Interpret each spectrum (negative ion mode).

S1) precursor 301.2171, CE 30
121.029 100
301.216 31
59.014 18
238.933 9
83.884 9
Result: Likely formula C20H30O2 ([M-H]-, ion C20H29O2-). The spectrum may be mixed. RT 24.2 min.
Peak assignments: 301.216: C20H29O2- (precursor); 121.029: C7H5O2- (loss of C13H24); 59.014: C2H3O2-

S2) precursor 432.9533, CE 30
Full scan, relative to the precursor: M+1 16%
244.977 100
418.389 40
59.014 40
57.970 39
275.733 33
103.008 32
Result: Likely inorganic or metal-containing ion. This scan alone may not settle the call. RT 24.2 min.

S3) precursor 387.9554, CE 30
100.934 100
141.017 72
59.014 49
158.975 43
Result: Likely inorganic or metal-containing ion. This scan alone may not settle the call. The spectrum may be mixed. RT 24.2 min.

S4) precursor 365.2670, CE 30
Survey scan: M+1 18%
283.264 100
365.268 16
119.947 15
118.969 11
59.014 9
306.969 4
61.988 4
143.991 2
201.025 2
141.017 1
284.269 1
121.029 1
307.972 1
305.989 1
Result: Ion formula probably C20H38NaO4-. This ion alone may not settle the call. RT 24.2 min.
Peak assignments: 365.268: C20H38NaO4- (precursor); 283.264: C18H35O2- (loss of C2H3NaO2); 59.014: C2H3O2-

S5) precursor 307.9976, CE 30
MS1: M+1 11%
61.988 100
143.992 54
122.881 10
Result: Reads as salt cluster ion (C6H9NO9Na3-). RT 24.2 min.

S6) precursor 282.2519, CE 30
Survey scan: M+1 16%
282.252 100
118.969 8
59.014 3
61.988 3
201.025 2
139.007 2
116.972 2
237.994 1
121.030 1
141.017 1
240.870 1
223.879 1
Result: Ion formula probably C18H33O2-. What was isolated is the M+1 isotope of that ion. RT 24.2 min.

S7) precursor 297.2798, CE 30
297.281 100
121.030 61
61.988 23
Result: Ion formula probably C19H37O2-. This scan alone may not settle the call. The spectrum may be mixed. RT 24.2 min.

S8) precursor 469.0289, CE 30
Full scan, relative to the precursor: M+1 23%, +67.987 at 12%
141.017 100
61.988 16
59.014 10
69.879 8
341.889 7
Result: Reads as salt cluster ion (C12H18O12Na5-). RT 24.2 min.

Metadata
Organism or sample type: Caenorhabditis elegans
Acquired on: Thermo Orbitrap ID-X Tribrid
Preparation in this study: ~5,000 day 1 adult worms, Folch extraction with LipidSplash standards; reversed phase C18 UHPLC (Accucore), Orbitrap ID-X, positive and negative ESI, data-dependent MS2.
Medium: NGM plates with OP50, 51 mM NaCl
Time: day 1 adult
Method: negative mode lipidomics, C18
Material: whole worms (day 1 adults)
Genotype: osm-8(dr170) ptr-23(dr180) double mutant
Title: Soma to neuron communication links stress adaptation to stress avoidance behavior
